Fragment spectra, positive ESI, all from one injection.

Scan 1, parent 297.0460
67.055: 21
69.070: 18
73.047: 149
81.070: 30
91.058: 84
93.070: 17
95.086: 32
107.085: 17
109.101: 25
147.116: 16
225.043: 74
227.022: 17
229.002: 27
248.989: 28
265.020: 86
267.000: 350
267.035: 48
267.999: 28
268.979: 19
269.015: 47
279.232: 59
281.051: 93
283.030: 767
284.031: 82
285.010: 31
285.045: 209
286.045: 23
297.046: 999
Ranked ion formulas (unconfirmed): C13H14ClN2O2S+ (score 0.73, explains 73%); C10H17O6S2+ (score 0.16, explains 65%); C12H14N2O3PS+ (score 0.10, explains 73%). The first would be C13H13ClN2O2S as [M+H]+. Assuming C13H14ClN2O2S+: assigned ions: 283.030 C12H12ClN2O2S+, 269.015 C11H10ClN2O2S+, 267.035 C12H12ClN2OS+, 267.000 C11H8ClN2O2S+, 265.020 C12H10ClN2OS+, 225.043 C10H10ClN2O2+, 95.086 C7H11+. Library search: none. The spectrum may be mixed. Retention 8.4 min. Energy setting: 40.

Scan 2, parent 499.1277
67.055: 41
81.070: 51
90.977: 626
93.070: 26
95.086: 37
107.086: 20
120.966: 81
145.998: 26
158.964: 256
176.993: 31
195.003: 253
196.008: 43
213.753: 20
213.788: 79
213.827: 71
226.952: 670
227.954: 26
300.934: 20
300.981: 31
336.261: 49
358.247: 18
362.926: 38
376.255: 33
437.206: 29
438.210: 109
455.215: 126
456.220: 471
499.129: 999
Small ions: 95.086 C7H11+, 81.070 C6H9+, 67.055 C5H7+. No formula scored well. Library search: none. The spectrum may be mixed. Retention 8.4 min. Energy setting: 40.

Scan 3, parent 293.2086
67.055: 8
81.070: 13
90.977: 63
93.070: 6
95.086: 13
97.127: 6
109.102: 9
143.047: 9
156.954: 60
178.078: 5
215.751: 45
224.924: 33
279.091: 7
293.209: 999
Best ion formula, uncertain: C16H30NaO3+. Another ion of the same compound would help confirm this. Retention 8.4 min. Energy setting: 40.

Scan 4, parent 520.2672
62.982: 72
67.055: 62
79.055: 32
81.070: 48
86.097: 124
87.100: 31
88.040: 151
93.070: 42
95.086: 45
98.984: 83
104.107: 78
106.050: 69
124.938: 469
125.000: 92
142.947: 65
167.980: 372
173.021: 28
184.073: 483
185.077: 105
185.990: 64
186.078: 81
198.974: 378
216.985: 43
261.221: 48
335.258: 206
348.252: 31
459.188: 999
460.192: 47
Best ion formula, uncertain: C24H43NO9P+. The spectrum may be mixed. Retention 8.5 min. Energy setting: 40.

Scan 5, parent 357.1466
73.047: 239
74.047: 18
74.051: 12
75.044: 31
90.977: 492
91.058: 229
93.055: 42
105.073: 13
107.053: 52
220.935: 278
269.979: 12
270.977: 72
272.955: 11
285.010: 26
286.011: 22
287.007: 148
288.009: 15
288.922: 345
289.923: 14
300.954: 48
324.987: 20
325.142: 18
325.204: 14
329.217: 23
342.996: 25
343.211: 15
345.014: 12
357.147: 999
Small ions: 93.055 C3H9O3+, 75.044 C3H7O2+. No formula scored well. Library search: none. The spectrum may be mixed. Retention 8.5 min. Energy setting: 40.

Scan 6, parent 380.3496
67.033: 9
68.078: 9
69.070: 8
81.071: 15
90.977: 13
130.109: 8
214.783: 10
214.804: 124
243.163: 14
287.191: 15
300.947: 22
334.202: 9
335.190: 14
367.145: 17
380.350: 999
Composition C22H47NNaO2+; not identified further. Another ion of the same compound would help confirm this. Retention 8.5 min. Energy setting: 40.

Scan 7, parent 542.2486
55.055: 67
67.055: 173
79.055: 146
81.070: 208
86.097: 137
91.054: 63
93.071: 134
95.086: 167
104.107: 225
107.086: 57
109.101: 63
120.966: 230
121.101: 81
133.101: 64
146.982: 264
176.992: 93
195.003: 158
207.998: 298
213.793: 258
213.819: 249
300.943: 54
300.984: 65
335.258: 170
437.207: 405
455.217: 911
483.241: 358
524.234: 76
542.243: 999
Small ions: 133.101 C10H13+, 121.101 C9H13+, 109.101 C8H13+, 107.086 C8H11+, 104.107 C5H14NO+, 95.086 C7H11+, 93.071 C7H9+, 91.054 C7H7+, 86.097 C5H12N+, 81.070 C6H9+, 79.055 C6H7+, 67.055 C5H7+, 55.055 C4H7+. Possible markers: 104.107 (choline), 86.097 (leucine or isoleucine immonium). No formula scored well. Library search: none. Retention 8.5 min. Energy setting: 40.

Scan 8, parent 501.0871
53.074: 141
56.965: 291
86.097: 341 <C5H12N+>
90.977: 289
121.846: 151
148.994: 327 <C2H7FKN2S+>
195.004: 311
206.982: 266
216.893: 999
216.918: 269
223.013: 438
224.992: 488
226.951: 231 <C3H3F3KN2O2S+>
230.838: 159
241.022: 299
243.003: 233
279.205: 149
281.002: 175
297.031: 390
300.963: 399
353.037: 193
371.050: 427
457.222: 324
458.222: 268
Best ion formula, uncertain: C23H21F3KN2O3S+. Another ion of the same compound would help confirm this. Retention 8.5 min. Energy setting: 40.

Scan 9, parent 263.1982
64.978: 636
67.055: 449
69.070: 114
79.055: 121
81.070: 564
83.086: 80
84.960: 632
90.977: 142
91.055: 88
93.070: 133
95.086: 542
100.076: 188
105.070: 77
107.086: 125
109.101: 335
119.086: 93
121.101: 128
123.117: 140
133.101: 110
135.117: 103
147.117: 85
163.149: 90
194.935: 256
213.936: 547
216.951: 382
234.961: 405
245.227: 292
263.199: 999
Best ion formula, uncertain: C15H28NaO2+. The spectrum may be mixed. Retention 8.5 min. Energy setting: 40.

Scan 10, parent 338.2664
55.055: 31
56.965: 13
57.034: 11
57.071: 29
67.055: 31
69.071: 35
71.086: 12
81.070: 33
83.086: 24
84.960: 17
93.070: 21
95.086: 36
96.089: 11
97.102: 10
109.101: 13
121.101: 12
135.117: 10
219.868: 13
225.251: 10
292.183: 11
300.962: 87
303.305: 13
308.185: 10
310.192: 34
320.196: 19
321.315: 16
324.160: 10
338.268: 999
Small ions: 135.117 C10H15+, 121.101 C9H13+, 109.101 C8H13+, 97.102 C7H13+, 95.086 C7H11+, 93.070 C7H9+, 83.086 C6H11+, 81.070 C6H9+, 71.086 C5H11+, 69.071 C5H9+, 67.055 C5H7+, 57.071 C4H9+, 57.034 C3H5O+, 55.055 C4H7+. No formula scored well. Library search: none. Retention 8.5 min. Energy setting: 40.

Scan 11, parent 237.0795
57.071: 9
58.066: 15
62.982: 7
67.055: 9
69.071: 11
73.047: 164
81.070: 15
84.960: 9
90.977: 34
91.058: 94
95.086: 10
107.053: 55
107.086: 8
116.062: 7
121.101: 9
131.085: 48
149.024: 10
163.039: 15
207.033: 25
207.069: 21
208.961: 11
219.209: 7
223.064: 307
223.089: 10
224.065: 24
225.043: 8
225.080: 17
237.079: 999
Likely siloxane background ion. Retention 8.5 min. Energy setting: 40.

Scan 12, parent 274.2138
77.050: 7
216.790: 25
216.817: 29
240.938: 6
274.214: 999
Composition C16H29NNaO+; not identified further. Another ion of the same compound would help confirm this. Retention 8.5 min. Energy setting: 40.

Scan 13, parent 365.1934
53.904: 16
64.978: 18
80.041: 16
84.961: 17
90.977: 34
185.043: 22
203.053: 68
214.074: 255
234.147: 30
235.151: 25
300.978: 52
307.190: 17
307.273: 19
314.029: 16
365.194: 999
No formula scored well. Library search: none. Retention 8.5 min. Energy setting: 40.

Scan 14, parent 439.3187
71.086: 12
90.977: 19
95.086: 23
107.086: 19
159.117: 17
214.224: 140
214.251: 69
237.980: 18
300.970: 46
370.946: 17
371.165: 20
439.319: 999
Small ions: 159.117 C12H15+, 107.086 C8H11+, 95.086 C7H11+, 71.086 C5H11+. No formula scored well. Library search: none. Retention 8.5 min. Energy setting: 40.

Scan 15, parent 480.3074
60.082: 99 <C3H10N+>
67.055: 29
69.070: 21
71.073: 28
81.070: 27
83.086: 20
86.097: 327 <C5H12N+>
98.984: 21
104.107: 800 <C5H14NO+>
125.000: 233 <C2H6O4P+>
146.982: 80
184.074: 999 <C5H15NO4P+>
223.063: 45
225.043: 66
297.083: 24
299.059: 45
300.965: 79
344.221: 23
462.298: 91 <C23H45NO6P+>
480.307: 627 <C23H47NO7P+ precursor>
A weak lead: LPC 15:1, C23H46NO7P, [M+H]+. Retention 8.5 min. Energy setting: 40.

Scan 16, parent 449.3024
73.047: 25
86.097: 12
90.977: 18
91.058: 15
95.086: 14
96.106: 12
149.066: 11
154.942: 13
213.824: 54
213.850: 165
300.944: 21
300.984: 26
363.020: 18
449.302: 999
Small ions: 95.086 C7H11+, 86.097 C5H12N+. No formula scored well. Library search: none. Retention 8.5 min. Energy setting: 40.

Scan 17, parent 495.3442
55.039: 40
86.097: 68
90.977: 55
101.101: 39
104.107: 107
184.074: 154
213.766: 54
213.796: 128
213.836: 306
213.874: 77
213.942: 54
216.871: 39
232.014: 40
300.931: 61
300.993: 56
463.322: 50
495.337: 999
Small ions: 104.107 C5H14NO+, 86.097 C5H12N+. Possible markers: 104.107 (choline). No formula scored well. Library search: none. Retention 8.5 min. Energy setting: 40.

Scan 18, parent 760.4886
60.082: 36
86.097: 192 <C5H12N+>
120.966: 31
125.000: 154
164.008: 35
184.073: 999
Best ion formula, uncertain: C41H72NNaO8P+. Class: Glycerophospholipids. A better scan would help confirm this. The spectrum may be mixed. Retention 8.5 min. Energy setting: 40.

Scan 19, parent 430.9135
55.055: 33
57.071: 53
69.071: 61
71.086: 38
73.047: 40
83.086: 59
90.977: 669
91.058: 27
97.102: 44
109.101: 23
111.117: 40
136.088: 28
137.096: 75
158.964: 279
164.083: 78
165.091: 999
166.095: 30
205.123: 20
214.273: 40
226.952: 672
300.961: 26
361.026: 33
Reads as salt cluster ion (C6O6F9Na4+). The spectrum may be mixed. Retention 8.5 min. Energy setting: 40.

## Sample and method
Organism or sample type: Triticum aestivum
Mass spectrometer: Thermo Q Exactive HF-X Orbitrap
This injection: method: positive polarity, C18; strain: Zhengmai 7698; extract: 80% methanol; material: grain; sample source: wheat grains; cultivar: ZM7698
Title: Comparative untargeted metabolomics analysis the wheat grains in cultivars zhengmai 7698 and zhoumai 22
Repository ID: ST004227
